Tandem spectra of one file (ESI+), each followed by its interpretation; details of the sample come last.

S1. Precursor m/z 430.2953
119.086 100 C9H11+
150.055 97 C8H8NO2+
76.039 65 C2H6NO2+
412.284 58 C26H38NO3+ (H2O lost)
337.251 47 C24H33O+ (C2H7NO3 lost)
158.081 42 C7H12NO3+
209.135 38
319.247 37
430.302 35
213.167 35
107.086 32 C8H11+
81.071 31 C6H9+
413.297 27
135.082 26
What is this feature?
[M+H-2H2O]+ of C26H43NO6; probably glycocholic acid, CC(CCC(=O)NCC(=O)O)C1CCC2C3C(O)CC4CC(O)CCC4(C)C3CC(O)C12C or a near isomer. (p = 0.84). Eluted at 3.8 min.
Candidates for C26H43NO6 [M+H-2H2O]+, with the chance of each: 0.28 glycocholic acid, CC(CCC(=O)NCC(=O)O)C1CCC2C3C(O)CC4CC(O)CCC4(C)C3CC(O)C12C; 0.08 glycohyocholic acid, CC(CCC(=O)NCC(=O)O)C1CCC2C3C(O)C(O)C4CC(O)CCC4(C)C3CCC12C; 0.06 CC(CCC(=O)NCC(=O)O)C1CCC2C3(O)CCC4CC(O)CCC4(C)C3CC(O)C12C; 0.58 something else

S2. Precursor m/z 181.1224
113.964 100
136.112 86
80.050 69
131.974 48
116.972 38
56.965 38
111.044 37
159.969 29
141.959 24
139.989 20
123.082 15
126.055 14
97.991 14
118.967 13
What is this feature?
C11H17O2+; most likely C11H16O2 as [M+H]+. No structure assigned. Some main peaks are unassigned, so the spectrum may be mixed. Eluted at 3.9 min.

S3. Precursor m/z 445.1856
119.086 100 C9H11+
69.034 14 C4H5O+
149.060 12 C9H9O2+
120.089 10
133.065 8 C9H9O+
147.067 7
135.082 6
123.118 4
129.056 3
111.045 2
83.050 2
85.029 2
57.034 2
131.050 2
What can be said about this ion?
C24H29O8+; most likely C24H28O8 as [M+H]+. No structure assigned. (p = 0.76). Eluted at 3.9 min.

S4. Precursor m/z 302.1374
201.055 100 C12H9O3+
144.102 15 C7H14NO2+
202.058 15
84.081 11 C5H10N+
190.108 8
171.044 6 C11H7O2+
143.051 6
130.088 6
261.114 5 C15H17O4+ (C2H3N lost)
256.230 4
226.898 4
237.911 4
115.056 3
123.118 3
Best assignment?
Tentative composition C17H20NO4+. (p = 0.59). Eluted at 3.7 min.
Candidates for C17H19NO4 [M+H]+, with the chance of each: 0.30 O=C(C=CC=Cc1ccc2c(c1)OCO2)N1CCCC(O)C1; 0.70 something else

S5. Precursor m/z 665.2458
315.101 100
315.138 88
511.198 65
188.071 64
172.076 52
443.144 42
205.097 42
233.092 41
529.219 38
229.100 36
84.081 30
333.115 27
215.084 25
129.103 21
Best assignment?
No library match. No confident formula. Low-mass fragments fit 84.081 C5H10N+. Eluted at 3.9 min.

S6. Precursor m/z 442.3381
59.050 100 C3H7O+
117.091 46 C6H13O2+
175.133 16 C9H19O3+
57.034 10 C3H5O+
233.178 7
115.076 3
60.053 3
202.110 2
107.086 2
176.138 2
81.070 2
123.117 2
99.081 2
169.204 2
Which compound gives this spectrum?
[M+NH4]+ of C21H44O8, probably PPG (7), CC(O)COC(C)COC(C)COC(C)COC(C)COC(C)COC(C)CO. Likely class: Organooxygen compounds. (p = 0.85). Eluted at 3.6 min.
Candidates for C21H44O8 [M+NH4]+, with the chance of each: 0.85 PPG (7), CC(O)COC(C)COC(C)COC(C)COC(C)COC(C)COC(C)CO; 0.03 CC(O)COCC(C)OCC(C)OCC(C)OCC(C)OCC(C)OCC(C)O; 0.12 something else

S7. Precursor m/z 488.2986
488.298 100 C26H43NNaO6+ precursor
112.076 39 C6H10NO+
314.174 38 C17H25NNaO3+
229.086 24 C14H13O3+
169.067 10
413.273 7
470.297 6
86.097 6 C5H12N+
164.109 4
197.061 3
201.094 2
69.070 2 C5H9+
414.278 2
89.060 2
What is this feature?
Tentative composition C26H43NNaO6+. A better scan would help confirm this. (p = 0.84). Eluted at 3.9 min.
Candidates for C26H43NO6 [M+Na]+, with the chance of each: 0.08 CC(CCC(=O)NCC(=O)O)C1CCC2C3(O)CCC4CC(O)CCC4(C)C3CC(O)C12C; 0.05 CC(CCC(=O)NCC(=O)O)C1CCC2C3CC(O)C4CC(O)CCC4(C)C3CC(O)C12C; 0.87 something else

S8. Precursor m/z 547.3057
414.300 100
415.304 45
339.268 19 C24H35O+
76.039 19 C2H6NO2+
201.167 14 C12H25S+
321.263 14
432.318 10
175.149 6
158.083 5
81.071 4 C6H9+
189.165 4
107.087 3
85.065 3
93.071 3
What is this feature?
Tentative composition C26H47N2O8S+. (p = 0.69). Eluted at 3.9 min.
Candidates for C26H43NO8S [M+NH4]+, with the chance of each: 0.25 CC(CCC(=O)NCC(=O)O)C1CCC2C3C(O)CC4CC(OS(=O)(=O)O)CCC4(C)C3CCC12C; 0.05 glycochenodeoxycholic acid 7-sulfate, CC(CCC(=O)NCC(=O)O)C1CCC2C3C(OS(=O)(=O)O)CC4CC(O)CCC4(C)C3CCC12C; 0.05 glycodeoxycholic acid 3-sulfate, CC(CCC(=O)NCC(=O)O)C1CCC2C3CCC4CC(OS(=O)(=O)O)CCC4(C)C3CC(O)C12C; 0.65 something else

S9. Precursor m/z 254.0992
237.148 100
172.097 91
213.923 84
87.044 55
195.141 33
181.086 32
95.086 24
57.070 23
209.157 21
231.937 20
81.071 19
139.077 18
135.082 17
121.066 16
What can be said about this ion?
Tentative composition C10H17NNaO5+. Some main peaks are unassigned, so the spectrum may be mixed. Eluted at 3.9 min.

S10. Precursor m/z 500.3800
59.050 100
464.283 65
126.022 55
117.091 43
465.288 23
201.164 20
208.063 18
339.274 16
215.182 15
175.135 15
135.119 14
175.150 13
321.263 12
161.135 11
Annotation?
[M+NH4]+ of C24H50O9, probably PPG (8), CC(O)COC(C)COC(C)COC(C)COC(C)COC(C)COC(C)COC(C)CO. Some main peaks are unassigned, so the spectrum may be mixed. Eluted at 4.0 min.

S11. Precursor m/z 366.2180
366.217 100 C22H28N3O2+ precursor
212.118 68 C13H14N3+
348.207 17 C22H26N3O+ (H2O lost)
213.122 11
134.060 10 C8H8NO+
119.062 7
94.066 6 C6H8N+
250.138 6
349.214 5
123.117 4 C9H15+
343.886 2
95.086 2
230.156 2
264.990 2
Which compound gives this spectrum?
C22H28N3O2+; most likely C22H27N3O2 as [M+H]+. No structure assigned. (p = 0.89). Eluted at 3.9 min.

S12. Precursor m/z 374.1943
374.194 100 C19H29NNaO5+ precursor
277.140 15 C14H22NaO4+ (C5H7NO lost)
138.054 4 C7H8NO2+
355.270 2
81.070 2 C6H9+
278.146 2
123.118 1
95.086 1 C7H11+
109.103 1
278.338 1
102.092 1 C5H12NO+
What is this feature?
C19H29NNaO5+; most likely C19H29NO5 as [M+Na]+. No structure assigned. (p = 0.88). Eluted at 3.9 min.

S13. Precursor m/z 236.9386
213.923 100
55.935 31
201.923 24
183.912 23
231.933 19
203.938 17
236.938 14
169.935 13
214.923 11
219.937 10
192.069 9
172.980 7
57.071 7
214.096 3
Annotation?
Reads as inorganic or metal-containing ion. (p = 0.80). Eluted at 3.9 min.

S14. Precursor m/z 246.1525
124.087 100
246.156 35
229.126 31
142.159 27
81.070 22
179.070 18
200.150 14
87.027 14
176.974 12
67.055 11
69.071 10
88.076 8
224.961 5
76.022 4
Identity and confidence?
Composition C12H24NO2S+; not identified further. A better scan would help confirm this. Eluted at 3.7 min.

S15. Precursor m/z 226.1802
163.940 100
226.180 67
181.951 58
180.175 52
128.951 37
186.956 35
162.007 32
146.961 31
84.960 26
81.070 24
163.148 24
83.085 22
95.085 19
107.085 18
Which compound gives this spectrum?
Composition C13H24NO2+; not identified further. A better scan would help confirm this. Some main peaks are unassigned, so the spectrum may be mixed. Eluted at 3.6 min.

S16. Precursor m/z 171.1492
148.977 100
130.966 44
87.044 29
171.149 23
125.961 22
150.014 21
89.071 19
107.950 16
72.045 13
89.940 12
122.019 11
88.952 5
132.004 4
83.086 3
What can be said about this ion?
Tentative composition C9H19N2O+. Some main peaks are unassigned, so the spectrum may be mixed. Eluted at 3.8 min.

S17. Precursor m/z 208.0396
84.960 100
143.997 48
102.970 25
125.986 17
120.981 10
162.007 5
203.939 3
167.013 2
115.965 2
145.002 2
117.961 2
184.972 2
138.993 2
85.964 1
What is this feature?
Reads as calcium adduct ion (CaC7H10N3O2+). (p = 0.80). Eluted at 3.7 min.

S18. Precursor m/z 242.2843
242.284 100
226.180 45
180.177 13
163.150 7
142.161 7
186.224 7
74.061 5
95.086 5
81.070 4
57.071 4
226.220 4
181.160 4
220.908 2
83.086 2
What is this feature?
Composition C16H36N+; not identified further. A better scan would help confirm this. Eluted at 3.7 min.

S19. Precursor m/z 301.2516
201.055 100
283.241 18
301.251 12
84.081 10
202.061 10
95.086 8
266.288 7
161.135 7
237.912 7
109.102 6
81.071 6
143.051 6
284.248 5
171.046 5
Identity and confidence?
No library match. No confident formula. Mass differences fit H2O to 283.241. Low-mass fragments fit 95.086 C7H11+, 84.081 C5H10N+, 81.071 C6H9+. Eluted at 3.8 min.

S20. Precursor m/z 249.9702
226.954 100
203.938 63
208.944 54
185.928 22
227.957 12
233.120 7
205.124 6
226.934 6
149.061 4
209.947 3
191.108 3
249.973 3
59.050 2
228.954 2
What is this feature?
Reads as inorganic or metal-containing ion. (p = 0.80). Eluted at 3.9 min.

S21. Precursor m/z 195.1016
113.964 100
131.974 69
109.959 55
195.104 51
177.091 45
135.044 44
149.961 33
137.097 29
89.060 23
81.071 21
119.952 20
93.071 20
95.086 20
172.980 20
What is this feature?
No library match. No confident formula. Mass differences fit H2O to 177.091. Low-mass fragments fit 137.097 C9H13O+, 95.086 C7H11+, 93.071 C7H9+, 89.060 C4H9O2+, 81.071 C6H9+. Eluted at 3.7 min.

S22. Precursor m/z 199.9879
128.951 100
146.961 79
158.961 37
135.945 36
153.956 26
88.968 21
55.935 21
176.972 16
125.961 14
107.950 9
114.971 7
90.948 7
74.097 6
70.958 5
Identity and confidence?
Reads as inorganic or metal-containing ion. (p = 0.80). Eluted at 3.9 min.

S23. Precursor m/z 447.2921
447.293 100 C21H44NaO8+ precursor
237.148 26 C14H21O3+
202.110 5
337.254 4
284.688 4
335.703 3
95.086 3 C7H11+
109.102 3 C8H13+
167.822 3
56.011 3
69.911 3
76.040 3
Best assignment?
[M+Na]+ of C21H44O8, probably PPG (7), CC(O)COC(C)COC(C)COC(C)COC(C)COC(C)COC(C)CO. Likely class: Organooxygen compounds. Another ion of the same compound would help confirm this. (p = 0.79). Eluted at 3.7 min.

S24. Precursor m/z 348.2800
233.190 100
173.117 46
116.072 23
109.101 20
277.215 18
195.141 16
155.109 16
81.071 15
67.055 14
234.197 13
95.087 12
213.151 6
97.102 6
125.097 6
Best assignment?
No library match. No confident formula. Low-mass fragments fit 125.097 C8H13O+, 109.101 C8H13+, 97.102 C7H13+, 81.071 C6H9+, 67.055 C5H7+. Eluted at 3.8 min.

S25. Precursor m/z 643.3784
414.300 100 C26H40NO3+
413.305 38 C27H41O3+
432.311 35 C26H42NO4+
415.311 23 C29H39N2+
76.040 21 C2H6NO2+
339.272 11
433.322 10 C29H41N2O+
340.275 9
121.102 9
201.166 9
321.262 8 C17H37O5+
86.096 8 C5H12N+
141.020 8
161.134 7
Best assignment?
Tentative composition C32H55N2O11+. (p = 0.54). Eluted at 3.9 min.
Candidates for C32H51NO11 [M+NH4]+, with the chance of each: 0.20 Glycochenodeoxycholic acid 3-glucuronide, CC(CCC(=O)NCC(=O)O)C1CCC2C3C(O)CC4CC(OC5OC(C(=O)O)C(O)C(O)C5O)CCC4(C)C3CCC12C; 0.80 something else

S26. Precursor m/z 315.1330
315.133 100 C17H19N2O4+ precursor
85.028 56 C4H5O2+
287.138 14 C16H19N2O3+ (CO lost)
227.117 13 C14H15N2O+ (C3H4O3 lost)
255.113 8 C15H15N2O2+ (C2H4O2 lost)
297.122 7 C17H17N2O3+ (H2O lost)
191.084 7
269.133 6
148.077 6
60.082 5 C3H10N+
136.077 5
86.032 5
243.116 5
300.114 4
Which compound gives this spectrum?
Composition C17H19N2O4+; not identified further. A better scan would help confirm this. (p = 0.95). Eluted at 3.6 min.

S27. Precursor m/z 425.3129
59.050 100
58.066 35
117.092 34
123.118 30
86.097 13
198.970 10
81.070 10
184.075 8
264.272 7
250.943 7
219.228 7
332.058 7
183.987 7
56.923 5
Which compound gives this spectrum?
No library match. No confident formula. Low-mass fragments fit 86.097 C5H12N+, 81.070 C6H9+, 59.050 C3H7O+, 58.066 C3H8N+. Eluted at 3.7 min.

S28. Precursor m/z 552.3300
184.076 100 C12H10NO+
104.107 97 C5H14NO+
86.096 81 C5H12N+
84.082 77 C5H10N+
129.104 70
120.082 64
454.294 54 C21H45NO7P+ (C5H6O2 lost)
60.045 40 C2H6NO+
74.061 40 C3H8NO+
84.045 34 C4H6NO+
70.066 25 C4H8N+
102.056 15 C4H8NO2+
214.967 10
185.077 9
What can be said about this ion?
Tentative composition C26H51NO9P+. A better scan would help confirm this. (p = 0.77). Eluted at 3.9 min.

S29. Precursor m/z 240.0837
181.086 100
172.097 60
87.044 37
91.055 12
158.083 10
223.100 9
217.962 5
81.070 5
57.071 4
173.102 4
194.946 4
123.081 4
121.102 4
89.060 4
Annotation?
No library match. No confident formula. Low-mass fragments fit 87.044 C4H7O2+. Eluted at 3.8 min.

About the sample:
Organism: Homo sapiens
MS platform: Q Exactive
Study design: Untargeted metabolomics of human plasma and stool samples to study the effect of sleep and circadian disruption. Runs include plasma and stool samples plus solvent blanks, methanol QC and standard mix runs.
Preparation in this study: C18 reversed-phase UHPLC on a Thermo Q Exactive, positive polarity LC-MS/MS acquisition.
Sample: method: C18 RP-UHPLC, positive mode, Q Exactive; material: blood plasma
Title: ONR HumanStudy
Keywords: Sleep
